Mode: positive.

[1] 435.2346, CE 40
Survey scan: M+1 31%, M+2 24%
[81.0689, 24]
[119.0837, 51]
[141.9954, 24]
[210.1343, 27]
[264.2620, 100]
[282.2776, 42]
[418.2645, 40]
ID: Composition C19H40KO8+; not identified further. Another ion of the same compound would help confirm this. RT 384 s.

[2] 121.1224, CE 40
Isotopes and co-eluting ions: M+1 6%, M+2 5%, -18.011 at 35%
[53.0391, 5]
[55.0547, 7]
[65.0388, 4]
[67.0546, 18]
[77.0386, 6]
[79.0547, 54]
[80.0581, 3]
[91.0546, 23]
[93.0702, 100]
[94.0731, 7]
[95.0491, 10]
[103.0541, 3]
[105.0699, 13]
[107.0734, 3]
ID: Formula: undetermined. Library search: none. RT 385 s.

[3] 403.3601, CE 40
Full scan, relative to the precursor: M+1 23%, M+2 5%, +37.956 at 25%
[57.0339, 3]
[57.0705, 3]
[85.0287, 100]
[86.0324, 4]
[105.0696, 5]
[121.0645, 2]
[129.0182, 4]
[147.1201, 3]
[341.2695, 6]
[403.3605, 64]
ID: By mass alone: 105.0696 C8H9+, 85.0287 C4H5O2+. Ranked ion formulas (unconfirmed): C24H51O2S+ (64% of fragment height). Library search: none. RT 385 s.

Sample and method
Organism: Homo sapiens
MS platform: Thermo Orbitrap Exploris 120
Sample: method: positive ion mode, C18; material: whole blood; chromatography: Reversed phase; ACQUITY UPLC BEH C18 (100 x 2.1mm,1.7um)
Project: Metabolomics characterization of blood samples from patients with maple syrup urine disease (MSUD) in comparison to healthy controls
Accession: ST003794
